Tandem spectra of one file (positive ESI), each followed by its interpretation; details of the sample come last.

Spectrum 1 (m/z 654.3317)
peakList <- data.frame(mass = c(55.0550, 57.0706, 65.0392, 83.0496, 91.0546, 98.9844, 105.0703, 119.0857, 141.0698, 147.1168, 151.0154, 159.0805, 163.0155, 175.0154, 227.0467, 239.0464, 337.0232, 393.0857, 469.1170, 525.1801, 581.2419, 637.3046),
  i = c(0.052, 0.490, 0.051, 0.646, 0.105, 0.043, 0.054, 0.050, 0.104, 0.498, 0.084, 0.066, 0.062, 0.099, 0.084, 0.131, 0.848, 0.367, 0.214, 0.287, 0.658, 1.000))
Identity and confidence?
[M+NH4]+ of C33H50O8P2; best candidate, uncertain: CC(C)(C)c1ccc(OP2(=O)OCC3(CO2)COP(=O)(Oc2ccc(C(C)(C)C)cc2C(C)(C)C)OC3)c(C(C)(C)C)c1. Observed at 8.6 min.
Candidates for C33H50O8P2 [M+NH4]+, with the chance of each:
- CC(C)(C)c1ccc(OP2(=O)OCC3(CO2)COP(=O)(Oc2ccc(C(C)(C)C)cc2C(C)(C)C)OC3)c(C(C)(C)C)c1 0.51
- not listed 0.49
Assigned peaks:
- 55.0550 = C4H7+
- 57.0706 = C4H9+
- 65.0392 = C5H5+
- 83.0496 = C5H7O+
- 91.0546 = C7H7+
- 98.9844 = H4O4P+
- 105.0703 = C8H9+
- 119.0857 = C9H11+
- 141.0698 = C11H9+
- 147.1168 = C11H15+
- 151.0154 = C4H8O4P+
- 159.0805 = C11H11O+
- 163.0155 = C5H8O4P+
- 175.0154 = C6H8O4P+
- 227.0467 = C10H12O4P+
- 239.0464 = C11H12O4P+
- 393.0857 = C15H23O8P2+
- 469.1170 = C21H27O8P2+
- 525.1801 = C25H35O8P2+
- 581.2419 = C29H43O8P2+ loss of C4H11N
- 637.3046 = C33H51O8P2+ loss of NH3

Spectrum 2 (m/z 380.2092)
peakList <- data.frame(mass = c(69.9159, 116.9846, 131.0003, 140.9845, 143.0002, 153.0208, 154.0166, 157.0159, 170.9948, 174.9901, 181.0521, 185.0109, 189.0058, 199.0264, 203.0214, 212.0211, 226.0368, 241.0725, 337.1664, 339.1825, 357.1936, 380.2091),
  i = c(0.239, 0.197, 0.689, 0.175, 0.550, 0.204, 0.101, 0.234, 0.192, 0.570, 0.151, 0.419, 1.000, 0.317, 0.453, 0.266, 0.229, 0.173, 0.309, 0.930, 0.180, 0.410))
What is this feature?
Likely metal adduct ion. Observed at 8.6 min.

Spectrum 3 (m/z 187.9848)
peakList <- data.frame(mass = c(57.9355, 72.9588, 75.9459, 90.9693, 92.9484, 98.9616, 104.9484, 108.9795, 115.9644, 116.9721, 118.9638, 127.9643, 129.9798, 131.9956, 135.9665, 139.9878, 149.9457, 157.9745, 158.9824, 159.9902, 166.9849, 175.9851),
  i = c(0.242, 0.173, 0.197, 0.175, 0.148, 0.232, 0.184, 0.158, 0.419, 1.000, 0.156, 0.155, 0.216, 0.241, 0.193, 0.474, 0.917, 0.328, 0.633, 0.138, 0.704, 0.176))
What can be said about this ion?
Likely inorganic or metal-containing ion. Observed at 8.6 min.

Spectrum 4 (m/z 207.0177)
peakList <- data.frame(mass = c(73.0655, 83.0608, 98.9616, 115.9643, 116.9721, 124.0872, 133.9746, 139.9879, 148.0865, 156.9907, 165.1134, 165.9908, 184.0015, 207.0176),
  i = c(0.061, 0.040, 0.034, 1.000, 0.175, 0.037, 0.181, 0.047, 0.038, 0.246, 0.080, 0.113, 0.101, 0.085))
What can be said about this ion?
Likely inorganic or metal-containing ion. Observed at 8.6 min.

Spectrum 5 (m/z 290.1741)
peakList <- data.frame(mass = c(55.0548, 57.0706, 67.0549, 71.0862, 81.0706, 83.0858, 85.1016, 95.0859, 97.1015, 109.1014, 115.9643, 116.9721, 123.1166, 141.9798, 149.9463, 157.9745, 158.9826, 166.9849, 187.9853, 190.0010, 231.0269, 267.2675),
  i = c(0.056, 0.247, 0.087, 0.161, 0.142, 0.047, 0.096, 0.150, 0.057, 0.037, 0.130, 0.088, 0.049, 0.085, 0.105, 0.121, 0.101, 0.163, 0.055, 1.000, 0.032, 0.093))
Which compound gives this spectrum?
Small ions: 97.1015 C7H13+, 95.0859 C7H11+, 85.1016 C6H13+, 81.0706 C6H9+, 71.0862 C5H11+, 67.0549 C5H7+, 57.0706 C4H9+, 55.0548 C4H7+. No formula scored well. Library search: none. Observed at 8.7 min.

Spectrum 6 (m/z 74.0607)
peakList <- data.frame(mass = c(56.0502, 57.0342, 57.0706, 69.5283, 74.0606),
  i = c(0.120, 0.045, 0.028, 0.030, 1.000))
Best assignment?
Best ion formula, uncertain: C3H8NO+. Observed at 8.7 min.
Candidates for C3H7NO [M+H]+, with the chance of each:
- 2-aminoprop-2-en-1-ol, C=C(N)CO 0.15
- N-Methylacetamide, CNC(C)=O 0.11
- Propanamide, CCC(N)=O 0.09
- 3-aminoprop-2-en-1-ol, NC=CCO 0.08
- Aminoacetone, CC(=O)CN 0.07
- not listed 0.50
Assigned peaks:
- 56.0502 = C3H6N+ loss of H2O
- 57.0342 = C3H5O+ loss of NH3
- 74.0606 = C3H8NO+ precursor

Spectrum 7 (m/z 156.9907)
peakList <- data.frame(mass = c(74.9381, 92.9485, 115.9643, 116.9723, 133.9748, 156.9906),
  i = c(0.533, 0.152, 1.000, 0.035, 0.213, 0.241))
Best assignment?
Likely inorganic or metal-containing ion. Observed at 8.7 min.

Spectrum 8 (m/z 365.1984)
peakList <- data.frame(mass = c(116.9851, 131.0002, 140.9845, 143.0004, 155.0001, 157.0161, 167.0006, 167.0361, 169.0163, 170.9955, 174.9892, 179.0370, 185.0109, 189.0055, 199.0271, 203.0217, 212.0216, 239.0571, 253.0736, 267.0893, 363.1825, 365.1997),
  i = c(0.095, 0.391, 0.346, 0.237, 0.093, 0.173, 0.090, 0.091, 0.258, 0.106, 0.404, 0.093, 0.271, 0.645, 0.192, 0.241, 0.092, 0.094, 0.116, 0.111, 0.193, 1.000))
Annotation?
Likely metal adduct ion. Observed at 8.7 min.

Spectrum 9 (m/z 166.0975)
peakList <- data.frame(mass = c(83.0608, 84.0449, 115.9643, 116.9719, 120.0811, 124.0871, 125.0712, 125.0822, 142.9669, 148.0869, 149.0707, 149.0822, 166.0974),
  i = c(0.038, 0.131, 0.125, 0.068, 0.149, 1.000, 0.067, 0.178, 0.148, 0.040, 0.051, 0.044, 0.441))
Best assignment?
Likely formula C8H11N3O ([M+H]+, ion C8H12N3O+). Observed at 8.7 min.
Assigned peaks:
- 84.0449 = C4H6NO+ loss of C4H6N2
- 124.0871 = C6H10N3+ loss of C2H2O
- 125.0712 = C6H9N2O+ loss of C2H3N
- 149.0707 = C8H9N2O+ loss of NH3
- 166.0974 = C8H12N3O+ precursor

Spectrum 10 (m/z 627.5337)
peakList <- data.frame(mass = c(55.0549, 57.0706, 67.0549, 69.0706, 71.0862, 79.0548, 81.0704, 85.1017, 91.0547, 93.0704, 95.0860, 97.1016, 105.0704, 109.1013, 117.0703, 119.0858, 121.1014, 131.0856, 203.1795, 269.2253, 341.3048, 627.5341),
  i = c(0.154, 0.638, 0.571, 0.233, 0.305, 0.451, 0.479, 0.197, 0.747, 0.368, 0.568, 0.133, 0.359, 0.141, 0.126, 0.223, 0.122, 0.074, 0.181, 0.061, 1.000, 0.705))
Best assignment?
Best ion formula, uncertain: C41H71O4+. Observed at 8.7 min.
Assigned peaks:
- 55.0549 = C4H7+
- 57.0706 = C4H9+
- 67.0549 = C5H7+
- 69.0706 = C5H9+
- 71.0862 = C5H11+
- 79.0548 = C6H7+
- 81.0704 = C6H9+
- 85.1017 = C6H13+
- 91.0547 = C7H7+
- 93.0704 = C7H9+
- 95.0860 = C7H11+
- 97.1016 = C7H13+
- 105.0704 = C8H9+
- 109.1013 = C8H13+
- 117.0703 = C9H9+
- 119.0858 = C9H11+
- 121.1014 = C9H13+
- 131.0856 = C10H11+
- 203.1795 = C15H23+
- 341.3048 = C21H41O3+
- 627.5341 = C41H71O4+ precursor

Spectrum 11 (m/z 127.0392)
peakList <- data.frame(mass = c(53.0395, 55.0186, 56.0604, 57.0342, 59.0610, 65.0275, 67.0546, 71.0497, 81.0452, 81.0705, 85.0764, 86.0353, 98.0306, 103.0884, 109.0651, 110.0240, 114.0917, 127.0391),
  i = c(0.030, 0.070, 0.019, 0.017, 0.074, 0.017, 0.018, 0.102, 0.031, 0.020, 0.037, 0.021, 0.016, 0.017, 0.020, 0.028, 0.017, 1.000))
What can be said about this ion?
Best ion formula, uncertain: C6H7O3+. Observed at 8.7 min.

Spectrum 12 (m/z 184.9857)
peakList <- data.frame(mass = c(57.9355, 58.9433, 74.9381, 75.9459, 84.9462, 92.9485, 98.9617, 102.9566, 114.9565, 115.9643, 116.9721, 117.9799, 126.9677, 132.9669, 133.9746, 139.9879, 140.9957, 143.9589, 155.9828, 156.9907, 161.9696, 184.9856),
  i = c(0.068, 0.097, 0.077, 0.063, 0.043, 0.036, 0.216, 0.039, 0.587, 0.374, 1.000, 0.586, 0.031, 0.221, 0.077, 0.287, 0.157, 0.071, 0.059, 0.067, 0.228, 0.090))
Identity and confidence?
Likely inorganic or metal-containing ion. Observed at 8.7 min.

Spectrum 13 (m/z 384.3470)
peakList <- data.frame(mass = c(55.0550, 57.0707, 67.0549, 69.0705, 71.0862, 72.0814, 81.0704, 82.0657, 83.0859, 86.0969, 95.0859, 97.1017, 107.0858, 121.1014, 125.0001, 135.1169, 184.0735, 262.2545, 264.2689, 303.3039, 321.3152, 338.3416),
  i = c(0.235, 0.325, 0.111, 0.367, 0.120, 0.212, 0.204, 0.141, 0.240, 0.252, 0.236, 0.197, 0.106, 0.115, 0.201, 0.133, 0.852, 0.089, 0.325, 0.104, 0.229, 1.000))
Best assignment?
Neutral losses: CH2O2 to 338.3416. Small ions: 135.1169 C10H15+, 121.1014 C9H13+, 107.0858 C8H11+, 97.1017 C7H13+, 95.0859 C7H11+, 86.0969 C5H12N+, 83.0859 C6H11+, 82.0657 C5H8N+, 81.0704 C6H9+, 72.0814 C4H10N+, 71.0862 C5H11+, 69.0705 C5H9+, 67.0549 C5H7+, 57.0707 C4H9+, 55.0550 C4H7+. No formula scored well. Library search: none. Observed at 8.7 min.

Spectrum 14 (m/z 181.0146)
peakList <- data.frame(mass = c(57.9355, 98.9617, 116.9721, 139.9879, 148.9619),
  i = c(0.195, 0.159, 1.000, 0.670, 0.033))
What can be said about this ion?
Likely inorganic or metal-containing ion. Observed at 8.8 min.

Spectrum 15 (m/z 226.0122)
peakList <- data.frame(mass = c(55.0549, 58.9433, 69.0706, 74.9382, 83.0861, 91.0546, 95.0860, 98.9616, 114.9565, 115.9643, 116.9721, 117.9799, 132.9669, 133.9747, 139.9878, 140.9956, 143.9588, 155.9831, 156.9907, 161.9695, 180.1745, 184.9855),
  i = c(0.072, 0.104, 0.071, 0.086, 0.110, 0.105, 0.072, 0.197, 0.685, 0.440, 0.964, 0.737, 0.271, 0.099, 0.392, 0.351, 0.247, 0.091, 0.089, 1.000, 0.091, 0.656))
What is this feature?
Likely inorganic or metal-containing ion. Observed at 8.8 min.

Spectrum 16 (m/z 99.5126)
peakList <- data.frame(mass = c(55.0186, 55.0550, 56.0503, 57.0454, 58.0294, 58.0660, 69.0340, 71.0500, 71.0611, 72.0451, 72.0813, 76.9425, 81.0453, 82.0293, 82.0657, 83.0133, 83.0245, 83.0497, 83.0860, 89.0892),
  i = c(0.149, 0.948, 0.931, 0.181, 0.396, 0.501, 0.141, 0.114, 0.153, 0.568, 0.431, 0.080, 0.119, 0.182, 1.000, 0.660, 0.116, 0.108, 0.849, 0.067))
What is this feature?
No formula scored well. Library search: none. Observed at 8.8 min.

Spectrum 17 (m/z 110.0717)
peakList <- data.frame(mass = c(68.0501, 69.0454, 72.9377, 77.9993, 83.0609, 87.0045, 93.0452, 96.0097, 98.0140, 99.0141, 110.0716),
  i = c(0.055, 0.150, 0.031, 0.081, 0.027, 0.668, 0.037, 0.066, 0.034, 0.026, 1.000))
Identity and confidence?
Likely formula C5H7N3 ([M+H]+, ion C5H8N3+). Observed at 8.8 min.

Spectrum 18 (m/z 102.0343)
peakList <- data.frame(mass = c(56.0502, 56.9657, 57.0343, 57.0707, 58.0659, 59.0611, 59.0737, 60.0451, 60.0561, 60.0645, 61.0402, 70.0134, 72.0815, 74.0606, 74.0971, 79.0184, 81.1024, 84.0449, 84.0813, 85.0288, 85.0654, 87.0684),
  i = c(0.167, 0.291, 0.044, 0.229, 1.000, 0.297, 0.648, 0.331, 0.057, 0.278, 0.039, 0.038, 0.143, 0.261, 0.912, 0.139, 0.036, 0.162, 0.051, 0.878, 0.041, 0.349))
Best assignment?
No formula scored well. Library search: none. Observed at 8.8 min.

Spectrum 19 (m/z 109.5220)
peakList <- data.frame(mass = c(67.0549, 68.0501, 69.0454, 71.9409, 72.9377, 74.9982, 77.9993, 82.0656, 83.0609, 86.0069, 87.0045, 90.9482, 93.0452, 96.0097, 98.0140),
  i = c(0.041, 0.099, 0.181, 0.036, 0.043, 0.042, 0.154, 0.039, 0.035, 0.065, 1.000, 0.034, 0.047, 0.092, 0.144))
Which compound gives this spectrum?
No formula scored well. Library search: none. Observed at 8.8 min.

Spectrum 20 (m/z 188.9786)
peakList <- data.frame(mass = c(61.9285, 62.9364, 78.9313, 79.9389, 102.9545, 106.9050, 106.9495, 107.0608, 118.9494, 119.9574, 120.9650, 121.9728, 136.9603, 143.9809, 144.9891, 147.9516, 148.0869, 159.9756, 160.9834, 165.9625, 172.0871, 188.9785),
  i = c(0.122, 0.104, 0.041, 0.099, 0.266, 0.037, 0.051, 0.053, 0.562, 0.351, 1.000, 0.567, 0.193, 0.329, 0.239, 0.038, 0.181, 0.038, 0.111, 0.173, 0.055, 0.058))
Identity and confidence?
Likely inorganic or metal-containing ion. Observed at 8.9 min.

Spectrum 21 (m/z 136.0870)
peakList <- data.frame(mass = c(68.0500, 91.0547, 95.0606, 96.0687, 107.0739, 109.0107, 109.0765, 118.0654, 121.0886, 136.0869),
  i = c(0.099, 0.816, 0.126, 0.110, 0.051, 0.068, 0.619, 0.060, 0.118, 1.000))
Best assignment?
Composition C7H10N3+; not identified further. Observed at 8.9 min.
Assigned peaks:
- 68.0500 = C4H6N+ loss of C3H4N2
- 95.0606 = C5H7N2+ loss of C2H3N
- 109.0765 = C6H9N2+ loss of HCN
- 136.0869 = C7H10N3+ precursor

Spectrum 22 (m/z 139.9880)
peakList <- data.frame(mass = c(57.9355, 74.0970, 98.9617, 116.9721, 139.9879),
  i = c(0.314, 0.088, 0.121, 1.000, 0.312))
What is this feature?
Likely nickel adduct ion: NiC4H6N2+. Observed at 8.9 min.

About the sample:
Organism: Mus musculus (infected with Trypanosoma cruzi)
MS platform: Q Exactive
Method: polar C18, positive mode, Q Exactive
Latitude and longitude as deposited: 35.19 N, 97.44 W
Treatment: vehicle
Health: acute Chagas disease
Extract: methanol (100%)
Material: blood plasma
Title: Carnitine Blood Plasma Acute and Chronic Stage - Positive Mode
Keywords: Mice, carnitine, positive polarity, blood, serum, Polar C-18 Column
